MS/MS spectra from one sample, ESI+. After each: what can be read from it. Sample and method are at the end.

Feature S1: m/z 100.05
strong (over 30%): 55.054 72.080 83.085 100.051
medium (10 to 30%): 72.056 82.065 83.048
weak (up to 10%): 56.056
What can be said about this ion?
Small ions: 72.056 C2H6N3+. Elutes at 781 s.

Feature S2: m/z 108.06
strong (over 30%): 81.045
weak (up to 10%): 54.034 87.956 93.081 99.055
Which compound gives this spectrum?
No annotation. Elutes at 783 s.

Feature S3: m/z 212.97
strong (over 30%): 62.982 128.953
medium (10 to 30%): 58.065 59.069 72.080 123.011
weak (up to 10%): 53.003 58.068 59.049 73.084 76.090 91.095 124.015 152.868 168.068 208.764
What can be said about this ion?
Unknown. Elutes at 784 s.

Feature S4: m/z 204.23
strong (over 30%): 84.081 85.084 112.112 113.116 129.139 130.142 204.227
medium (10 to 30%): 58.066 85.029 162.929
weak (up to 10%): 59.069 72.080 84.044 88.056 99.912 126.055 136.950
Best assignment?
No confident match or formula. Elutes at 797 s.

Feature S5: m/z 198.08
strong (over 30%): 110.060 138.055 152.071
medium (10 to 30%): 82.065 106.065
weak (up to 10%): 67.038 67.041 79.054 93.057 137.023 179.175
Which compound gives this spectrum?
Small ions: 106.065 C7H8N+, 82.065 C5H8N+, 79.054 C6H7+. Elutes at 797 s.

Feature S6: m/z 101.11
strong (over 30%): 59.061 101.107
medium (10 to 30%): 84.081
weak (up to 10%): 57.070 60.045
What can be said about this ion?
Unknown. Elutes at 805 s.

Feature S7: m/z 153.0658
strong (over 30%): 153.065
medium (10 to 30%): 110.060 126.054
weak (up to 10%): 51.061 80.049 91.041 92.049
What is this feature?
Small ions: 110.060 C6H8NO+, 80.049 C5H6N+. Elutes at 812 s.

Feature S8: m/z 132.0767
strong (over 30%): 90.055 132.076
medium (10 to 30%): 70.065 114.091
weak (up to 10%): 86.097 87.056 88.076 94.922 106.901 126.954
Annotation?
Small ions: 90.055 C3H8NO2+, 88.076 C4H10NO+, 87.056 C3H7N2O+, 70.065 C4H8N+. Elutes at 813 s.

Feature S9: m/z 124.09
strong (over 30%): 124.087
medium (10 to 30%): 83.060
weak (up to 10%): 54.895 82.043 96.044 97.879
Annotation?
Not annotated. Elutes at 836 s.

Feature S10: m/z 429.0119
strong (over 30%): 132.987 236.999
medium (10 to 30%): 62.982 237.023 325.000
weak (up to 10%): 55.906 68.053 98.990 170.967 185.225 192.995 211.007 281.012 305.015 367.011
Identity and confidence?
Unknown. Elutes at 844 s.

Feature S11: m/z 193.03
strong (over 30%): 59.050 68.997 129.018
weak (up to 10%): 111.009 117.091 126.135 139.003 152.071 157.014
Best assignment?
Small ions: 59.050 C3H7O+. Elutes at 845 s.

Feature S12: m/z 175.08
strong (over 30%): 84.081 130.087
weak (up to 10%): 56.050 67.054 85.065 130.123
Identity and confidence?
Small ions: 67.054 C5H7+. Elutes at 952 s.

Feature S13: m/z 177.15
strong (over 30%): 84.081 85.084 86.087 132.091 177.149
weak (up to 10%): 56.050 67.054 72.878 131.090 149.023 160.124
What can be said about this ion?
Not annotated. Elutes at 957 s.

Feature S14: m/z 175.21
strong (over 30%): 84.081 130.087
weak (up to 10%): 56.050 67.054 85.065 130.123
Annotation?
No confident match or formula. Elutes at 957 s.

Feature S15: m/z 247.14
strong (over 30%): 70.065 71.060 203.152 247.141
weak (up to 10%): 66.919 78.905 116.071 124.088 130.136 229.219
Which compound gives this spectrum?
Small ions: 71.060 C3H7N2+, 70.065 C4H8N+. Commonly read as 70.065 (proline immonium), though other structures fit. Elutes at 967 s.

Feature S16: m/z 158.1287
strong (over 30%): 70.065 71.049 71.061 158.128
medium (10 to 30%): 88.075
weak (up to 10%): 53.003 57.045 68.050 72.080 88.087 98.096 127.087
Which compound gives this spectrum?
Small ions: 88.087 C3H10N3+, 88.075 C4H10NO+, 72.080 C4H10N+, 71.061 C3H7N2+, 71.049 C4H7O+, 70.065 C4H8N+. Commonly read as 70.065 (proline immonium), though other structures fit. Elutes at 973 s.

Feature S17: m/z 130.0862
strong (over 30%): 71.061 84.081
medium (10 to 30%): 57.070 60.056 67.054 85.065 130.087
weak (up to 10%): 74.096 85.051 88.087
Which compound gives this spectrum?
Small ions: 88.087 C3H10N3+, 85.065 C5H9O+, 84.081 C5H10N+, 71.061 C3H7N2+, 67.054 C5H7+, 57.070 C4H9+. Commonly read as 84.081 (lysine or pipecolate immonium), though other structures fit. Elutes at 979 s.

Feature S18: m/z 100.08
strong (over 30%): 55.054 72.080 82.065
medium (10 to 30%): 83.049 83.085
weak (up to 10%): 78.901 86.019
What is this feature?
Unassigned. Elutes at 987 s.

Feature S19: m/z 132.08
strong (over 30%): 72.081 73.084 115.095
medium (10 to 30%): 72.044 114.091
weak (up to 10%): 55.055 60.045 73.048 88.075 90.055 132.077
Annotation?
No confident match or formula. Elutes at 998 s.

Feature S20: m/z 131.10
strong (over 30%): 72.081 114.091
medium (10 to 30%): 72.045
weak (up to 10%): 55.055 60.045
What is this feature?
Unknown. Elutes at 1009 s.

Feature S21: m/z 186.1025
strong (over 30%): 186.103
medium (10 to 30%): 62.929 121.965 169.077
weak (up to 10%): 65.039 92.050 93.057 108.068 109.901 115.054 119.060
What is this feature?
Small ions: 115.054 C9H7+, 92.050 C6H6N+, 65.039 C5H5+. Elutes at 1028 s.

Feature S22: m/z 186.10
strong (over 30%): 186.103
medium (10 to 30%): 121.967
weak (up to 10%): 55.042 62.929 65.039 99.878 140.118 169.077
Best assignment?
Small ions: 65.039 C5H5+. Elutes at 1049 s.

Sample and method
Sample origin: Homo sapiens
MS platform: Q Exactive
Method: pHILIC, Q Exactive, positive mode MS/MS
Extract: chloroform/methanol/water (1:3:1)
Material: urine
Clinical group: resistant hypertension patients
Smoking: NonSmoker
Dataset: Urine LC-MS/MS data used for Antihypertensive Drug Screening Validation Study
